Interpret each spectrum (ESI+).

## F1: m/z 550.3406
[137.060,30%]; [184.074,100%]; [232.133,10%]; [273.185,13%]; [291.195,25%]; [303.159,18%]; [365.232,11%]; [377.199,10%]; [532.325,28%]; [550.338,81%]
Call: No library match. No confident formula. Small ions: 137.060 C8H9O2+. Retention 357 s.

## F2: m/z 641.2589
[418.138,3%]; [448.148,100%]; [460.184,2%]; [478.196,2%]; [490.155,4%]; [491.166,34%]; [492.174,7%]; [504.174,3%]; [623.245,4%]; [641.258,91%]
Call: C33H38N4NaO8+; most likely C33H38N4O8 as [M+Na]+. No structure assigned. Another ion of the same compound would help confirm this. Retention 357 s.
Peak assignments: 448.148 C22H23N3NaO6+ loss of C11H15NO2; 491.166 C24H26N3NaO7+•; 492.174 C24H27N3NaO7+ loss of C9H11NO; 641.258 C33H38N4NaO8+ (precursor)

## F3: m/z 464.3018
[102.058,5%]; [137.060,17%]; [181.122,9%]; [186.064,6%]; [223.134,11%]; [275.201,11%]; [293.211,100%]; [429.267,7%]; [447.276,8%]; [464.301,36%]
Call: Tentative composition C26H42NO6+. Retention 357 s.
Peak assignments: 137.060 C8H9O2+; 223.134 C13H19O3+; 275.201 C18H27O2+ loss of C8H15NO4; 293.211 C18H29O3+ loss of C8H13NO3; 447.276 C26H39O6+ loss of NH3; 464.301 C26H42NO6+ (precursor)

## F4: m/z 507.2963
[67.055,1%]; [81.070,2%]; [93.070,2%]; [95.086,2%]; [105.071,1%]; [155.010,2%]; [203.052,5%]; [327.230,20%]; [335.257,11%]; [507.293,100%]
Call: Tentative composition C28H43O8+. This scan alone may not settle the call. Retention 358 s.

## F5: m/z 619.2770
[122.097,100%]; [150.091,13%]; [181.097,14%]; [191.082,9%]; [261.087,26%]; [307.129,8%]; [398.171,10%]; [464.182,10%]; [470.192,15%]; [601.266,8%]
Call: C33H39N4O8+; most likely C33H38N4O8 as [M+H]+. No structure assigned. Retention 358 s.
Peak assignments: 122.097 C8H12N+; 150.091 C9H12NO+; 181.097 C9H13N2O2+; 191.082 C10H11N2O2+; 261.087 C13H13N2O4+; 307.129 C15H19N2O5+; 398.171 C21H24N3O5+; 464.182 C25H26N3O6+ loss of C8H13NO2; 470.192 C24H28N3O7+ loss of C9H11NO; 601.266 C33H37N4O7+ loss of H2O

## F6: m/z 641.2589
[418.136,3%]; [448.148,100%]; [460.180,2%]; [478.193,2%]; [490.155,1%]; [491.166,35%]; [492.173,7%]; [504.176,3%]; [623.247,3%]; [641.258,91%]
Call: C33H38N4NaO8+; most likely C33H38N4O8 as [M+Na]+. No structure assigned. Another ion of the same compound would help confirm this. Retention 358 s.
Peak assignments: 448.148 C22H23N3NaO6+ loss of C11H15NO2; 491.166 C24H26N3NaO7+•; 492.173 C24H27N3NaO7+ loss of C9H11NO; 641.258 C33H38N4NaO8+ (precursor)

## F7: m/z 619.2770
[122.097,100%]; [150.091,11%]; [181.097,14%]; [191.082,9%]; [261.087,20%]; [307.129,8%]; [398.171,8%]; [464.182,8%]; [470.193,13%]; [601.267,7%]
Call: C33H39N4O8+; most likely C33H38N4O8 as [M+H]+. No structure assigned. Retention 358 s.
Peak assignments: 122.097 C8H12N+; 150.091 C9H12NO+; 181.097 C9H13N2O2+; 191.082 C10H11N2O2+; 261.087 C13H13N2O4+; 307.129 C15H19N2O5+; 398.171 C21H24N3O5+; 464.182 C25H26N3O6+ loss of C8H13NO2; 470.193 C24H28N3O7+ loss of C9H11NO; 601.267 C33H37N4O7+ loss of H2O

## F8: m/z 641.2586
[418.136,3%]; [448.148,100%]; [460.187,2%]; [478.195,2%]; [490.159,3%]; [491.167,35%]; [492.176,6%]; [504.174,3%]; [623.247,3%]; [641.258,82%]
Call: C33H38N4NaO8+; most likely C33H38N4O8 as [M+Na]+. No structure assigned. Another ion of the same compound would help confirm this. Retention 359 s.
Peak assignments: 448.148 C22H23N3NaO6+ loss of C11H15NO2; 491.167 C24H26N3NaO7+•; 492.176 C24H27N3NaO7+ loss of C9H11NO; 641.258 C33H38N4NaO8+ (precursor)

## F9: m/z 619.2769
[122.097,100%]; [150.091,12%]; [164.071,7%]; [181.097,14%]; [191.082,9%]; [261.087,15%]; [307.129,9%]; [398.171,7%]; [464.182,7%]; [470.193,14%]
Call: C33H39N4O8+; most likely C33H38N4O8 as [M+H]+. No structure assigned. Retention 359 s.
Peak assignments: 122.097 C8H12N+; 150.091 C9H12NO+; 164.071 C9H10NO2+; 181.097 C9H13N2O2+; 191.082 C10H11N2O2+; 261.087 C13H13N2O4+; 307.129 C15H19N2O5+; 398.171 C21H24N3O5+; 464.182 C25H26N3O6+ loss of C8H13NO2; 470.193 C24H28N3O7+ loss of C9H11NO

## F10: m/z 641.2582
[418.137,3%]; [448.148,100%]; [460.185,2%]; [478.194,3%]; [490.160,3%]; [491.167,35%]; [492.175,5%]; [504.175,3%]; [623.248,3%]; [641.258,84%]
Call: C33H38N4NaO8+; most likely C33H38N4O8 as [M+Na]+. No structure assigned. Another ion of the same compound would help confirm this. Retention 360 s.
Peak assignments: 448.148 C22H23N3NaO6+ loss of C11H15NO2; 491.167 C24H26N3NaO7+•; 492.175 C24H27N3NaO7+ loss of C9H11NO; 641.258 C33H38N4NaO8+ (precursor)

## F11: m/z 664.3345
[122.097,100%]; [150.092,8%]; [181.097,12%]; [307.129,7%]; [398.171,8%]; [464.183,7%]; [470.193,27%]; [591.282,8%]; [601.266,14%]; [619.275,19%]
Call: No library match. No confident formula. Small ions: 150.092 C9H12NO+, 122.097 C8H12N+. Retention 360 s.

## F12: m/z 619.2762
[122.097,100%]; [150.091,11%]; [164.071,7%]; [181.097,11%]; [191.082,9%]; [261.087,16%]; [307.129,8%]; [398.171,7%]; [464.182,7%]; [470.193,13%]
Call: C33H39N4O8+; most likely C33H38N4O8 as [M+H]+. No structure assigned. Retention 361 s.
Peak assignments: 122.097 C8H12N+; 150.091 C9H12NO+; 164.071 C9H10NO2+; 181.097 C9H13N2O2+; 191.082 C10H11N2O2+; 261.087 C13H13N2O4+; 307.129 C15H19N2O5+; 398.171 C21H24N3O5+; 464.182 C25H26N3O6+ loss of C8H13NO2; 470.193 C24H28N3O7+ loss of C9H11NO

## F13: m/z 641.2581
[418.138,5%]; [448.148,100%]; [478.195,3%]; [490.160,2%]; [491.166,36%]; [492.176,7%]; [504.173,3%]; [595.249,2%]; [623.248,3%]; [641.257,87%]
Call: C33H38N4NaO8+; most likely C33H38N4O8 as [M+Na]+. No structure assigned. Another ion of the same compound would help confirm this. Retention 361 s.
Peak assignments: 418.138 C21H21N3NaO5+; 448.148 C22H23N3NaO6+ loss of C11H15NO2; 491.166 C24H26N3NaO7+•; 641.257 C33H38N4NaO8+ (precursor)

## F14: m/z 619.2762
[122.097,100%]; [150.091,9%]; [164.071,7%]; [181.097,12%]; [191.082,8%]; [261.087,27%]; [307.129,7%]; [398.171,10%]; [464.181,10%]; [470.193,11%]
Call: C33H39N4O8+; most likely C33H38N4O8 as [M+H]+. No structure assigned. Retention 362 s.
Peak assignments: 122.097 C8H12N+; 150.091 C9H12NO+; 164.071 C9H10NO2+; 181.097 C9H13N2O2+; 191.082 C10H11N2O2+; 261.087 C13H13N2O4+; 307.129 C15H19N2O5+; 398.171 C21H24N3O5+; 464.181 C25H26N3O6+ loss of C8H13NO2; 470.193 C24H28N3O7+ loss of C9H11NO

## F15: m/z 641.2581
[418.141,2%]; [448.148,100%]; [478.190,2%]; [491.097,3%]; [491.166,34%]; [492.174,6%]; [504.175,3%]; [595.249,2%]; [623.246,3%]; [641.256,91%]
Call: C33H38N4NaO8+; most likely C33H38N4O8 as [M+Na]+. No structure assigned. Another ion of the same compound would help confirm this. Retention 363 s.
Peak assignments: 448.148 C22H23N3NaO6+ loss of C11H15NO2; 491.166 C24H26N3NaO7+•; 492.174 C24H27N3NaO7+ loss of C9H11NO; 641.256 C33H38N4NaO8+ (precursor)

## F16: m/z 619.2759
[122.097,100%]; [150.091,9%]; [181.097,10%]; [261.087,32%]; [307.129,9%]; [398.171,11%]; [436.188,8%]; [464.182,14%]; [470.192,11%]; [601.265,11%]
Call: C33H39N4O8+; most likely C33H38N4O8 as [M+H]+. No structure assigned. Retention 363 s.
Peak assignments: 122.097 C8H12N+; 150.091 C9H12NO+; 181.097 C9H13N2O2+; 261.087 C13H13N2O4+; 307.129 C15H19N2O5+; 398.171 C21H24N3O5+; 436.188 C24H26N3O5+ loss of C9H13NO3; 464.182 C25H26N3O6+ loss of C8H13NO2; 470.192 C24H28N3O7+ loss of C9H11NO; 601.265 C33H37N4O7+ loss of H2O

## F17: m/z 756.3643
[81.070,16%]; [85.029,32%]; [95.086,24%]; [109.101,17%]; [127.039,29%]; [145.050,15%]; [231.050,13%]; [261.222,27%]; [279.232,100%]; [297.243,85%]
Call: C33H58NO18+; most likely C33H54O18 as [M+NH4]+. No structure assigned. Retention 364 s.
Peak assignments: 81.070 C6H9+; 85.029 C4H5O2+; 95.086 C7H11+; 109.101 C8H13+; 127.039 C6H7O3+; 145.050 C6H9O4+; 231.050 C9H11O7+; 261.222 C18H29O+; 279.232 C18H31O2+; 297.243 C18H33O3+

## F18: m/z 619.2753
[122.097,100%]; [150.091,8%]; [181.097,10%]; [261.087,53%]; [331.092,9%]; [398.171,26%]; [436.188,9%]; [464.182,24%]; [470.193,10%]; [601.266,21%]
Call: C33H39N4O8+; most likely C33H38N4O8 as [M+H]+. No structure assigned. Retention 365 s.
Peak assignments: 122.097 C8H12N+; 150.091 C9H12NO+; 181.097 C9H13N2O2+; 261.087 C13H13N2O4+; 398.171 C21H24N3O5+; 436.188 C24H26N3O5+ loss of C9H13NO3; 464.182 C25H26N3O6+ loss of C8H13NO2; 470.193 C24H28N3O7+ loss of C9H11NO; 601.266 C33H37N4O7+ loss of H2O

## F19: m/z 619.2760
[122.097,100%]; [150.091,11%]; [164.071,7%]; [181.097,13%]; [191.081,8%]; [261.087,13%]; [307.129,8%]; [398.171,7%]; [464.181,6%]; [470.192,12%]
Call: C33H39N4O8+; most likely C33H38N4O8 as [M+H]+. No structure assigned. Retention 366 s.
Peak assignments: 122.097 C8H12N+; 150.091 C9H12NO+; 164.071 C9H10NO2+; 181.097 C9H13N2O2+; 191.081 C10H11N2O2+; 261.087 C13H13N2O4+; 307.129 C15H19N2O5+; 398.171 C21H24N3O5+; 464.181 C25H26N3O6+ loss of C8H13NO2; 470.192 C24H28N3O7+ loss of C9H11NO

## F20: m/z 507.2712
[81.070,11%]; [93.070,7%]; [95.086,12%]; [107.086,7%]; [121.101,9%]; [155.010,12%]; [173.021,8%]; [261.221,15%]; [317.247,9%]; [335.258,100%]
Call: Likely the lipid LPG 18:3 (C24H43O9P, [M+H]+). Retention 367 s.
Peak assignments: 81.070 C6H9+; 93.070 C7H9+; 95.086 C7H11+; 107.086 C8H11+; 121.101 C9H13+; 155.010 C3H8O5P+; 173.021 C3H10O6P+; 261.221 C18H29O+; 317.247 C21H33O2+ loss of C3H11O7P; 335.258 C21H35O3+ loss of C3H9O6P

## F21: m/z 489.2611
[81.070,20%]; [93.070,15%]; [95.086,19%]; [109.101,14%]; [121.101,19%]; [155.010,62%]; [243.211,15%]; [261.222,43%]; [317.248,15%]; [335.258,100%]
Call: Tentative composition C24H42O8P+. Retention 367 s.
Peak assignments: 81.070 C6H9+; 93.070 C7H9+; 95.086 C7H11+; 109.101 C8H13+; 121.101 C9H13+; 155.010 C3H8O5P+; 243.211 C18H27+; 261.222 C18H29O+; 317.248 C21H33O2+ loss of C3H9O6P; 335.258 C21H35O3+ loss of C3H7O5P

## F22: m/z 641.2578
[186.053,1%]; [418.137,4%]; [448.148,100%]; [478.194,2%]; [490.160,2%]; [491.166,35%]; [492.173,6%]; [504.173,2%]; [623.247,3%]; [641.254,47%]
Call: C33H38N4NaO8+; most likely C33H38N4O8 as [M+Na]+. No structure assigned. Another ion of the same compound would help confirm this. Retention 368 s.
Peak assignments: 448.148 C22H23N3NaO6+ loss of C11H15NO2; 491.166 C24H26N3NaO7+•; 641.254 C33H38N4NaO8+ (precursor)

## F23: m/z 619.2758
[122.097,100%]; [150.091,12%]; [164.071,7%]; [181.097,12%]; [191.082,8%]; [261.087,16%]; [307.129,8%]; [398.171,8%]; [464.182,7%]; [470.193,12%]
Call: C33H39N4O8+; most likely C33H38N4O8 as [M+H]+. No structure assigned. Retention 368 s.
Peak assignments: 122.097 C8H12N+; 150.091 C9H12NO+; 164.071 C9H10NO2+; 181.097 C9H13N2O2+; 191.082 C10H11N2O2+; 261.087 C13H13N2O4+; 307.129 C15H19N2O5+; 398.171 C21H24N3O5+; 464.182 C25H26N3O6+ loss of C8H13NO2; 470.193 C24H28N3O7+ loss of C9H11NO

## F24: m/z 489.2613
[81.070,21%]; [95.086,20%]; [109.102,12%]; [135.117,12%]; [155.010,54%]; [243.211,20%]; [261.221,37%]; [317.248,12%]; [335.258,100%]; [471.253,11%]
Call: Tentative composition C24H42O8P+. Retention 369 s.
Peak assignments: 81.070 C6H9+; 95.086 C7H11+; 109.102 C8H13+; 135.117 C10H15+; 155.010 C3H8O5P+; 243.211 C18H27+; 317.248 C21H33O2+ loss of C3H9O6P; 335.258 C21H35O3+ loss of C3H7O5P; 471.253 C24H40O7P+ loss of H2O

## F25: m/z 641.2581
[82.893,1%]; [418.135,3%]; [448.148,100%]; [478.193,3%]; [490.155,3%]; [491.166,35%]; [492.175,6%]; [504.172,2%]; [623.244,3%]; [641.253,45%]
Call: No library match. Candidate ion formulas, none certain: C33H36F3N4O6+ (87% of fragment height). Retention 369 s.

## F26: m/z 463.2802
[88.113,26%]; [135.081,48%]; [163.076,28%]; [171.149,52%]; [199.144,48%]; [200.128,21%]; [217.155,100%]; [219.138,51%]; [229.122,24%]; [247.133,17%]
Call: C25H39N2O6+; most likely C25H38N2O6 as [M+H]+. No structure assigned. Retention 369 s.
Peak assignments: 88.113 C5H14N+; 135.081 C9H11O+; 163.076 C10H11O2+; 171.149 C9H19N2O+; 199.144 C10H19N2O2+; 200.128 C10H18NO3+; 217.155 C10H21N2O3+; 219.138 C14H19O2+; 229.122 C15H17O2+; 247.133 C15H19O3+

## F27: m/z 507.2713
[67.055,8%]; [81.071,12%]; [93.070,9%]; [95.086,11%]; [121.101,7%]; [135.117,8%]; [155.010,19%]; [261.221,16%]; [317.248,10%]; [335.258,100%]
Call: Likely the lipid LPG 18:3 (C24H43O9P, [M+H]+). Retention 369 s.
Peak assignments: 67.055 C5H7+; 81.071 C6H9+; 93.070 C7H9+; 95.086 C7H11+; 121.101 C9H13+; 135.117 C10H15+; 155.010 C3H8O5P+; 261.221 C18H29O+; 317.248 C21H33O2+ loss of C3H11O7P; 335.258 C21H35O3+ loss of C3H9O6P

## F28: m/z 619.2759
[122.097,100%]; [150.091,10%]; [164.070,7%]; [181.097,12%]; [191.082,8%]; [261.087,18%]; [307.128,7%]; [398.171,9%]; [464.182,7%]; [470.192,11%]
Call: C33H39N4O8+; most likely C33H38N4O8 as [M+H]+. No structure assigned. Retention 369 s.
Peak assignments: 122.097 C8H12N+; 150.091 C9H12NO+; 164.070 C9H10NO2+; 181.097 C9H13N2O2+; 191.082 C10H11N2O2+; 261.087 C13H13N2O4+; 307.128 C15H19N2O5+; 398.171 C21H24N3O5+; 464.182 C25H26N3O6+ loss of C8H13NO2; 470.192 C24H28N3O7+ loss of C9H11NO

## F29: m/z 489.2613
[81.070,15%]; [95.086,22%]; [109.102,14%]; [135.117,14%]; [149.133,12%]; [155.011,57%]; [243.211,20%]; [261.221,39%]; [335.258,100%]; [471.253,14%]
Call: Tentative composition C24H42O8P+. Likely class: Glycerophospholipids. Retention 370 s.
Peak assignments: 81.070 C6H9+; 95.086 C7H11+; 109.102 C8H13+; 135.117 C10H15+; 149.133 C11H17+; 155.011 C3H8O5P+; 243.211 C18H27+; 261.221 C18H29O+; 335.258 C21H35O3+ loss of C3H7O5P

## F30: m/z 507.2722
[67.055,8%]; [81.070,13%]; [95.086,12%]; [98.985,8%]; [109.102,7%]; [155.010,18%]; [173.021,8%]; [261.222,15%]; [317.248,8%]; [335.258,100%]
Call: Likely the lipid LPG 18:3 (C24H43O9P, [M+H]+). Retention 370 s.
Peak assignments: 67.055 C5H7+; 81.070 C6H9+; 95.086 C7H11+; 98.985 H4O4P+; 109.102 C8H13+; 155.010 C3H8O5P+; 173.021 C3H10O6P+; 261.222 C18H29O+; 317.248 C21H33O2+ loss of C3H11O7P; 335.258 C21H35O3+ loss of C3H9O6P

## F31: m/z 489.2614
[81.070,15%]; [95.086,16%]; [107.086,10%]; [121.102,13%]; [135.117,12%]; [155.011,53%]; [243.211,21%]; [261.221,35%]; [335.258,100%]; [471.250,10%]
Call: Tentative composition C24H42O8P+. Likely class: Glycerophospholipids. Retention 371 s.
Peak assignments: 81.070 C6H9+; 95.086 C7H11+; 107.086 C8H11+; 121.102 C9H13+; 135.117 C10H15+; 155.011 C3H8O5P+; 243.211 C18H27+; 261.221 C18H29O+; 335.258 C21H35O3+ loss of C3H7O5P

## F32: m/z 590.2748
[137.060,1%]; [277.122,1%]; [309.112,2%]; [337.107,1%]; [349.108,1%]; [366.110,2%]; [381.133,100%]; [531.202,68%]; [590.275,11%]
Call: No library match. Candidate ion formulas, none certain: C34H40NO8+ (100% of fragment height). Top candidate: [M+H]+ of C34H39NO8. Under C34H40NO8+: fragments: 531.202 C31H31O8+, 381.133 C22H21O6+. Neutral losses: C3H9N to 531.202. Retention 371 s.

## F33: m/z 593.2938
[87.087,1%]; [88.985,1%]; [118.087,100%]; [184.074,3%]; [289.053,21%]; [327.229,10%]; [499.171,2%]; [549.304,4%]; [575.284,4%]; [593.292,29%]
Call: Composition C29H46NaO11+; not identified further. This scan alone may not settle the call. Some main peaks are unassigned, so the spectrum may be mixed. Retention 372 s.

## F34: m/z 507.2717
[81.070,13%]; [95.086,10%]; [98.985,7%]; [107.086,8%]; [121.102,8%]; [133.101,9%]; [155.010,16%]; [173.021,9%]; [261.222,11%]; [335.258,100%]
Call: Likely the lipid LPG 18:3 (C24H43O9P, [M+H]+). Retention 373 s.
Peak assignments: 81.070 C6H9+; 95.086 C7H11+; 98.985 H4O4P+; 107.086 C8H11+; 121.102 C9H13+; 133.101 C10H13+; 155.010 C3H8O5P+; 173.021 C3H10O6P+; 261.222 C18H29O+; 335.258 C21H35O3+ loss of C3H9O6P

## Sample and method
Study organism: Viridiplantae
Instrument: Orbitrap Fusion
Setting: botanical garden, adult live plants
Data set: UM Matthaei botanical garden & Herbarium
